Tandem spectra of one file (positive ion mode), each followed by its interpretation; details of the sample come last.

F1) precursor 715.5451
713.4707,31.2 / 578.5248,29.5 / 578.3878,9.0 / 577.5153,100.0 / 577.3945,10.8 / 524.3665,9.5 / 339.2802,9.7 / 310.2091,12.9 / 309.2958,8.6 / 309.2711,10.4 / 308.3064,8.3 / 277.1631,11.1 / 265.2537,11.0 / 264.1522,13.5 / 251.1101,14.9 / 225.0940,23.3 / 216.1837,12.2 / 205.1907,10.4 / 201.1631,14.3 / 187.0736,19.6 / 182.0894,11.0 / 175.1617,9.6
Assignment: Tentative composition C40H71N6O5+. This spectrum alone may not be enough to confirm it. Elutes at 10.8 min.
Peaks:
  578.5248 = C35H68N3O3+
  577.5153 = C33H65N6O2+
  339.2802 = C23H35N2+
  310.2091 = C11H28N5O5+
  308.3064 = C19H38N3+
  251.1101 = C6H15N6O5+
  205.1907 = C10H25N2O2+
  201.1631 = C15H21+
  187.0736 = C10H9N3O+•

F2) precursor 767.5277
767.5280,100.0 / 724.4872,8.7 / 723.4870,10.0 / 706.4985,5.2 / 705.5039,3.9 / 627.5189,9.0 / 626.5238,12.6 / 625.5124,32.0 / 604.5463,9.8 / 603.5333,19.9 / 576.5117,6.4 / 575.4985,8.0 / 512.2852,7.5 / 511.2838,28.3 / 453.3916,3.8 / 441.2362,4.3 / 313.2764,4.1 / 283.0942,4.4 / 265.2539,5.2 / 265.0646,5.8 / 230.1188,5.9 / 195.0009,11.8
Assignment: Tentative composition C41H76NaO11+. Another ion of the same compound would help confirm this. Elutes at 10.9 min.

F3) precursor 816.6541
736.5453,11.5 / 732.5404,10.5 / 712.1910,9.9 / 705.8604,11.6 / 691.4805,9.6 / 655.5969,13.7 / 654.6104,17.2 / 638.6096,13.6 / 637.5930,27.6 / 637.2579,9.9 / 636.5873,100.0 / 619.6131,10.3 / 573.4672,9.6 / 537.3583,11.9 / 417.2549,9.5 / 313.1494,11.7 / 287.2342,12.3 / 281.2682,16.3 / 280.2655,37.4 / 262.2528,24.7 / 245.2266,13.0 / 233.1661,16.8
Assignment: Tentative composition C46H90NO10+. Elutes at 10.9 min.

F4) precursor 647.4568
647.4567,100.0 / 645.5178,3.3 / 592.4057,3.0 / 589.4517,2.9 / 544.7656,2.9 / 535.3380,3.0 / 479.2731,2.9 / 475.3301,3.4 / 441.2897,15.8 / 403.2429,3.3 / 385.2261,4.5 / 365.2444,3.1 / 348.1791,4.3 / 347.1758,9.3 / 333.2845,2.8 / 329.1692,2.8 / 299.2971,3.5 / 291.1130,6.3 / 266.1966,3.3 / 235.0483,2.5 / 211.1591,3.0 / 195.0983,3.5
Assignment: Ion formula C42H64O3P+; adduct and structure open. This scan alone may not settle the call. Elutes at 10.9 min.

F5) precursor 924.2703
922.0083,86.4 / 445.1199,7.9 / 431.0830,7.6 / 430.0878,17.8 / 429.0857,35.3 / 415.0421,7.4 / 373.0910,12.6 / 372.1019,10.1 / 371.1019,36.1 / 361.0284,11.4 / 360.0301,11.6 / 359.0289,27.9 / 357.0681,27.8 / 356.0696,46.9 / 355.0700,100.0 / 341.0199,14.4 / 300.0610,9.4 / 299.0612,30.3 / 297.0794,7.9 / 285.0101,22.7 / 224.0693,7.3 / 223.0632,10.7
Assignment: Likely siloxane background ion. Elutes at 11.0 min.

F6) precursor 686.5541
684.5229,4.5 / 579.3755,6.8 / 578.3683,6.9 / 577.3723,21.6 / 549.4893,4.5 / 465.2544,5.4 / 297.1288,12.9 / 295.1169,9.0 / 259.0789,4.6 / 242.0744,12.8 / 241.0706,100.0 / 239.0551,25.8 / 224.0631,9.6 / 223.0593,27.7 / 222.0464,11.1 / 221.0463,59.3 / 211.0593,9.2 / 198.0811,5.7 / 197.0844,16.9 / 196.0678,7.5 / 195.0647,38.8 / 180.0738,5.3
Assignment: Tentative composition C39H76NO8+. This scan alone may not settle the call. Elutes at 11.0 min.
Peaks:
  295.1169 = C15H19O6+
  241.0706 = C11H13O6+
  239.0551 = C11H11O6+
  223.0593 = C11H11O5+
  211.0593 = C10H11O5+
  195.0647 = C10H11O4+

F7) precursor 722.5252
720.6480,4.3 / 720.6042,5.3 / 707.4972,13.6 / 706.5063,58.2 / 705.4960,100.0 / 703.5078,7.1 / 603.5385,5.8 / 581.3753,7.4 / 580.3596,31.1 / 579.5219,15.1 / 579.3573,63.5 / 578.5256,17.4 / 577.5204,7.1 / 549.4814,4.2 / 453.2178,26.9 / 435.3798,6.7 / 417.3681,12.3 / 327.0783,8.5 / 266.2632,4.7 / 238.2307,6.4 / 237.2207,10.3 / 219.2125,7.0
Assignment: Tentative composition C45H73NO4P+. Another ion of the same compound would help confirm this. Elutes at 11.1 min.

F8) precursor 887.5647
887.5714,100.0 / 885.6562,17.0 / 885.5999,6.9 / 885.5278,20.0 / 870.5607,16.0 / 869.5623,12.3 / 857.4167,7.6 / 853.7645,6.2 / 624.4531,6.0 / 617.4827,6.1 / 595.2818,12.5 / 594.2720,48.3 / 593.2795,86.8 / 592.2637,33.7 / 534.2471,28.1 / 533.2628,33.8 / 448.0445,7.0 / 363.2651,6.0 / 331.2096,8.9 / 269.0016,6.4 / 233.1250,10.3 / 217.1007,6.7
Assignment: Tentative composition C55H75N4O6+. This scan alone may not settle the call. Elutes at 11.1 min.
Peaks:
  887.5714 = C55H75N4O6+ precursor
  870.5607 = C55H74N4O5+•
  617.4827 = C44H61N2+
  594.2720 = C36H38N2O6+•
  593.2795 = C37H39NO6+•
  534.2471 = C29H34N4O6+•
  533.2628 = C31H37N2O6+
  363.2651 = C21H35N2O3+
  233.1250 = C8H17N4O4+
  217.1007 = C17H13+

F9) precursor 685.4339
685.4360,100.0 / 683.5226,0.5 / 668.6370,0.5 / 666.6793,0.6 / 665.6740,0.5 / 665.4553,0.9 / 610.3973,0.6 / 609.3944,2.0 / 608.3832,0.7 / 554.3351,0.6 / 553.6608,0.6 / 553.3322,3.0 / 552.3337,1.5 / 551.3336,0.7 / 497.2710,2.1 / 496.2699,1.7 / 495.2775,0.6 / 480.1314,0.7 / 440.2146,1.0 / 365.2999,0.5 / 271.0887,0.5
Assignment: Tentative composition C42H63NaO4P+. Another ion of the same compound would help confirm this. Elutes at 11.3 min.

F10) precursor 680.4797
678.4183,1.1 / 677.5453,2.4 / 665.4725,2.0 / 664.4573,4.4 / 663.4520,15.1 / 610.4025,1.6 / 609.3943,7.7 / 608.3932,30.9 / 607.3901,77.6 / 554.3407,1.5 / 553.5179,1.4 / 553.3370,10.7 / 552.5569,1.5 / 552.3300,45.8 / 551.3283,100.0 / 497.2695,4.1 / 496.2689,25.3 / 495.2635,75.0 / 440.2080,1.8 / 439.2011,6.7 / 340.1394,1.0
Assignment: [M+NH4]+ of C42H63O4P, probably Tris(2,4-di-tert-butylphenyl)phosphate, CC(C)(C)c1ccc(OP(=O)(Oc2ccc(C(C)(C)C)cc2C(C)(C)C)Oc2ccc(C(C)(C)C)cc2C(C)(C)C)c(C(C)(C)C)c1. Class: Organic phosphoric acids and derivatives. Elutes at 11.3 min.
Peaks:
  663.4520 = C42H64O4P+
  607.3901 = C38H56O4P+
  551.3283 = C34H48O4P+
  495.2635 = C30H40O4P+
  439.2011 = C26H32O4P+
Possible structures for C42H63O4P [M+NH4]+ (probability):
  0.80 Tris(2,4-di-tert-butylphenyl)phosphate, CC(C)(C)c1ccc(OP(=O)(Oc2ccc(C(C)(C)C)cc2C(C)(C)C)Oc2ccc(C(C)(C)C)cc2C(C)(C)C)c(C(C)(C)C)c1
  0.20 other

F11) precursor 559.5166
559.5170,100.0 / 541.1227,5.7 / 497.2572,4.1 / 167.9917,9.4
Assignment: Tentative composition C34H68N2NaO2+. Another ion of the same compound would help confirm this. Elutes at 11.4 min.

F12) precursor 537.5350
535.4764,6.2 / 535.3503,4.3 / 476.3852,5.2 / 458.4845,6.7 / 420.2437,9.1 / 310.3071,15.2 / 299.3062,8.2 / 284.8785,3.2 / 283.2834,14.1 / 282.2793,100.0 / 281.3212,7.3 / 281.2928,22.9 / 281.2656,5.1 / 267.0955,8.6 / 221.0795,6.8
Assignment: Ion C34H69N2O2+, likely [M+H]+ of C34H68N2O2; structure open. Class: Fatty Acyls. Elutes at 11.4 min.
Peaks:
  299.3062 = C18H39N2O+
  282.2793 = C18H36NO+
  281.3212 = C20H41+
Possible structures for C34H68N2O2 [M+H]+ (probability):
  0.57 N-[2-(hexadecanoylamino)ethyl]hexadecanamide, CCCCCCCCCCCCCCCC(=O)NCCNC(=O)CCCCCCCCCCCCCCC
  0.43 other

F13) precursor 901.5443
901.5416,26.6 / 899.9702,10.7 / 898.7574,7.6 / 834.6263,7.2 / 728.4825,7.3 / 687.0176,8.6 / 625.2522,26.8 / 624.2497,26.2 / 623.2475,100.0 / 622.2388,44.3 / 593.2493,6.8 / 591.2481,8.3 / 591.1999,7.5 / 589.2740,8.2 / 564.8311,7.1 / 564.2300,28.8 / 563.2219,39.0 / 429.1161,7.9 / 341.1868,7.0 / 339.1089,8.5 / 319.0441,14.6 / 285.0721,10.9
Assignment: Tentative composition C55H73N4O7+. Class: Tetrapyrroles and derivatives. Elutes at 11.5 min.
Peaks:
  901.5416 = C55H73N4O7+ precursor
  728.4825 = C53H62NO+
  623.2475 = C35H35N4O7+
  622.2388 = C35H34N4O7+•
  591.2481 = C36H35N2O6+
  341.1868 = C20H25N2O3+
  339.1089 = C17H15N4O4+
  319.0441 = C13H9N3O7+•
  285.0721 = C11H13N2O7+

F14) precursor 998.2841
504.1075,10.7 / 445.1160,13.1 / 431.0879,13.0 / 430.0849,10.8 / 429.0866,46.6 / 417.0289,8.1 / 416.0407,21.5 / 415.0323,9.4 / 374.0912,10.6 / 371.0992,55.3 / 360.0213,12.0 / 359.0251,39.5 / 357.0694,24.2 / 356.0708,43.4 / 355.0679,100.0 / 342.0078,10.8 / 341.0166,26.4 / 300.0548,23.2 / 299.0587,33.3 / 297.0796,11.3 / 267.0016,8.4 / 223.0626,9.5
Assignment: Likely siloxane background ion. Elutes at 11.6 min.

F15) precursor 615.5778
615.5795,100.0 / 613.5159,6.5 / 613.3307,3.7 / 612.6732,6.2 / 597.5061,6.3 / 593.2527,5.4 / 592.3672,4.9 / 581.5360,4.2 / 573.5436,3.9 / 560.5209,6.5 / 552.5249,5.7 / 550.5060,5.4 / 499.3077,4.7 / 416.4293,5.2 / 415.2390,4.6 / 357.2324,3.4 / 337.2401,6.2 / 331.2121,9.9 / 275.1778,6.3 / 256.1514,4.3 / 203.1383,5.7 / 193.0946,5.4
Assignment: Tentative composition C38H76N2NaO2+. Another ion of the same compound would help confirm this. Elutes at 11.6 min.

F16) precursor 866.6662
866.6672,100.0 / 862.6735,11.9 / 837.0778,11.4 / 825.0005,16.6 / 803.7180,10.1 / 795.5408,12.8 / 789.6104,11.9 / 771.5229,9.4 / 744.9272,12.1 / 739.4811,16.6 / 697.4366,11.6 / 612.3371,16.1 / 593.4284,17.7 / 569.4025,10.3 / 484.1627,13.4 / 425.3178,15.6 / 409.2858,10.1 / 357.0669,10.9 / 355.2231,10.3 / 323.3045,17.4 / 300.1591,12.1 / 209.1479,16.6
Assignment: Tentative composition C48H93NNaO10+. Another ion of the same compound would help confirm this. Elutes at 11.6 min.

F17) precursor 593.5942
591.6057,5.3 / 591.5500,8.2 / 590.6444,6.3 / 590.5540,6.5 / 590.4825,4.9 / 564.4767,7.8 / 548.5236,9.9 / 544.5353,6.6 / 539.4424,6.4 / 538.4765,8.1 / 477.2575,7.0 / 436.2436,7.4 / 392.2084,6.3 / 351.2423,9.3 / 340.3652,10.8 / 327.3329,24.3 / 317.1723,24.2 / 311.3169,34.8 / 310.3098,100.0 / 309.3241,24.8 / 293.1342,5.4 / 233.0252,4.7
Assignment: Ion C38H77N2O2+, likely [M+H]+ of C38H76N2O2; structure open. This scan alone may not settle the call. Elutes at 11.6 min.
Peaks:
  310.3098 = C20H40NO+
Possible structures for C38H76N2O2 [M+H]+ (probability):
  0.35 CCCCCCCCCCCCCCCCCC(=O)NCCNC(=O)CCCCCCCCCCCCCCCCC
  0.04 CC(C)CCCCCCCCCCCCCCC(=O)NCCNC(=O)CCCCCCCCCCCCCCC(C)C
  0.61 other

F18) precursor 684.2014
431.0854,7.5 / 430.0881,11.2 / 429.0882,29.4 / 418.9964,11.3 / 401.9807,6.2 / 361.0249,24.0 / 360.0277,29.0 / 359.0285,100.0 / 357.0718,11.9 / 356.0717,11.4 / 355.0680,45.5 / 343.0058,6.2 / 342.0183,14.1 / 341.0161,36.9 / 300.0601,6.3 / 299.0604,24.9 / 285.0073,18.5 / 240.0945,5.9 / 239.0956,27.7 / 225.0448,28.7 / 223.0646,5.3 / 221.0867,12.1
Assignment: Likely siloxane background ion. This scan alone may not settle the call. Elutes at 11.8 min.

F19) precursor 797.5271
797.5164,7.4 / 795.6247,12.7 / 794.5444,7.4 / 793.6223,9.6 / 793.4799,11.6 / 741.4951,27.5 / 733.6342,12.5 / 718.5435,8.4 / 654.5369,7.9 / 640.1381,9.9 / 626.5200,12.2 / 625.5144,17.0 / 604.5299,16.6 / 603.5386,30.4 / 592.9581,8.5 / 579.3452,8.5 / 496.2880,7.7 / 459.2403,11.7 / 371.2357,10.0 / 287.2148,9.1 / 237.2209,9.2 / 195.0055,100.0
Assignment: Tentative composition C42H79NaO10P+. Class: Glycerophospholipids. Elutes at 11.8 min.
Peaks:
  237.2209 = C16H29O+

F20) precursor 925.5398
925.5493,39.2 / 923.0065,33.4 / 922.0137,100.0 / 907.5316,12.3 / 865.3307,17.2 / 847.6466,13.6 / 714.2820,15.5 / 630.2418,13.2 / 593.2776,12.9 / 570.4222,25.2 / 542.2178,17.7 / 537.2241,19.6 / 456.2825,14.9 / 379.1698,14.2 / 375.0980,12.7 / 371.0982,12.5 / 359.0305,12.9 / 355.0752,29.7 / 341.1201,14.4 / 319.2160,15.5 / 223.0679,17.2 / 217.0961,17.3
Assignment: Tentative composition C55H74N4NaO7+. This scan alone may not settle the call. Elutes at 11.8 min.
Peaks:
  925.5493 = C55H74N4NaO7+ precursor
  907.5316 = C55H72N4NaO6+
  630.2418 = C35H35N4NaO6+•
  570.4222 = C32H57N3NaO4+
  542.2178 = C32H32NO7+
  456.2825 = C24H39N3NaO4+
  379.1698 = C27H23O2+
  319.2160 = C22H27N2+
  217.0961 = C12H13N2O2+

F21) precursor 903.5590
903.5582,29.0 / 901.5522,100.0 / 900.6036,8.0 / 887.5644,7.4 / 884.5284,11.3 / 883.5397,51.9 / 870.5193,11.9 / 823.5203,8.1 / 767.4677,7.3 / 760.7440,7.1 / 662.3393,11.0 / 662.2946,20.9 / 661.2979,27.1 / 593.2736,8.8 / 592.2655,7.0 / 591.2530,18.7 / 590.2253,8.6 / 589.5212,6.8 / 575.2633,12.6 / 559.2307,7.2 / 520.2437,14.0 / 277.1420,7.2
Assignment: Tentative composition C55H75N4O7+. This scan alone may not settle the call. Elutes at 12.0 min.

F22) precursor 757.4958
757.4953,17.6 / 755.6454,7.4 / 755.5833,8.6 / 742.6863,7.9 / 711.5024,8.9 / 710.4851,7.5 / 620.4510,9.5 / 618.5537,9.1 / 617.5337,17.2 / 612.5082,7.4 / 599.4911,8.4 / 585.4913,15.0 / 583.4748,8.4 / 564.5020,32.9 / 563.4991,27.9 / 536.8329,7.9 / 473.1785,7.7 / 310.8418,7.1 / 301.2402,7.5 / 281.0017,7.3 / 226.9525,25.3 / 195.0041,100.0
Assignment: Ion formula C39H75NaO10P+; adduct and structure open. This scan alone may not settle the call. Elutes at 12.1 min.

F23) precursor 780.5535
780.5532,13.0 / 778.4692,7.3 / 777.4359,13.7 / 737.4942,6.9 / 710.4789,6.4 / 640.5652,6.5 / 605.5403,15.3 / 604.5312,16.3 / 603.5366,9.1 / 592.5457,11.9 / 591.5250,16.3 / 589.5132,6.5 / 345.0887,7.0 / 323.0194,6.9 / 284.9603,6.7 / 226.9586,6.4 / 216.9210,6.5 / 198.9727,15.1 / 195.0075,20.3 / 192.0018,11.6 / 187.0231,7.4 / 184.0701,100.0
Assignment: Tentative composition C44H79NO8P+. Elutes at 12.2 min.

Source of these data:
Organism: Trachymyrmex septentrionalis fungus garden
Mass spectrometer: maXis
Study design: Fungus garden samples from the ant Trachymyrmex septentrionalis were collected at several sites and extracted for untargeted LC-MS/MS. The data serve as a test set for the Network Annotation Propagation tool, with no experimental comparison.
Material: fungus garden
Method: C18 reversed phase, ESI, maXis Q-TOF
Extract: dichloromethane/methanol
Project: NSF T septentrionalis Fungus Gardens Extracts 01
